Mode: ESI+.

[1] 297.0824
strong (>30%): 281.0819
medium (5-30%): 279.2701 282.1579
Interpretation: Reads as siloxane background ion. This scan alone may not settle the call. Elutes at 36.2 min. Collision energy 35.

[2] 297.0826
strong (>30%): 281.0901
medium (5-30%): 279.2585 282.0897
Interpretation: Reads as siloxane background ion. This scan alone may not settle the call. Elutes at 36.3 min. Collision energy 35.

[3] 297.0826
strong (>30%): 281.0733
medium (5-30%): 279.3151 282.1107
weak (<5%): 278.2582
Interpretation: Reads as siloxane background ion. This scan alone may not settle the call. Elutes at 36.3 min. Collision energy 35.

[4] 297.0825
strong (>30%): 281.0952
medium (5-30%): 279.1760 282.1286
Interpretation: Reads as siloxane background ion. This scan alone may not settle the call. Elutes at 36.3 min. Collision energy 35.

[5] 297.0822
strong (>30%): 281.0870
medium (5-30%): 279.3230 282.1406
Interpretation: Reads as siloxane background ion. This scan alone may not settle the call. Elutes at 36.4 min. Collision energy 35.

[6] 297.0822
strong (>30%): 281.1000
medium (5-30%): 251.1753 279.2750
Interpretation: Reads as siloxane background ion. This scan alone may not settle the call. Elutes at 37.2 min. Collision energy 35.

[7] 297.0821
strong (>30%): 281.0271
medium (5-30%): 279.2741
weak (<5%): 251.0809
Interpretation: Reads as siloxane background ion. This scan alone may not settle the call. Elutes at 37.4 min. Collision energy 35.

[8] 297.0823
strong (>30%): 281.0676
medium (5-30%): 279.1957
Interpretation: Reads as siloxane background ion. This scan alone may not settle the call. Elutes at 37.4 min. Collision energy 35.

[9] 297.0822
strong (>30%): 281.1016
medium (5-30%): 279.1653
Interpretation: Reads as siloxane background ion. This scan alone may not settle the call. Elutes at 37.4 min. Collision energy 35.

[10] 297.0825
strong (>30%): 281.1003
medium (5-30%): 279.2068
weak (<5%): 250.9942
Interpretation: Reads as siloxane background ion. This scan alone may not settle the call. Elutes at 37.5 min. Collision energy 35.

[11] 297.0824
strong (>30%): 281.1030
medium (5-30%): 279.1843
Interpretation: Reads as siloxane background ion. This scan alone may not settle the call. Elutes at 37.5 min. Collision energy 35.

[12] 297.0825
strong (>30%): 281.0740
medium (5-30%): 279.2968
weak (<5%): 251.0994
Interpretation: Reads as siloxane background ion. This scan alone may not settle the call. Elutes at 37.5 min. Collision energy 35.

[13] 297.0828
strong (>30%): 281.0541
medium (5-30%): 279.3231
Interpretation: Reads as siloxane background ion. This scan alone may not settle the call. Elutes at 37.6 min. Collision energy 35.

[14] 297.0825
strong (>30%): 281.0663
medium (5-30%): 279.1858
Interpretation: Reads as siloxane background ion. This scan alone may not settle the call. Elutes at 38.2 min. Collision energy 35.

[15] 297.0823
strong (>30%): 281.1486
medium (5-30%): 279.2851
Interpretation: Reads as siloxane background ion. This scan alone may not settle the call. Elutes at 38.2 min. Collision energy 35.

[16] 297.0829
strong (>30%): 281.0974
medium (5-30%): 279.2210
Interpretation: Reads as siloxane background ion. This scan alone may not settle the call. Elutes at 38.3 min. Collision energy 35.

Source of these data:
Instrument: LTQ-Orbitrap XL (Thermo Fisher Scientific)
Sample: blank or medium control
Dataset: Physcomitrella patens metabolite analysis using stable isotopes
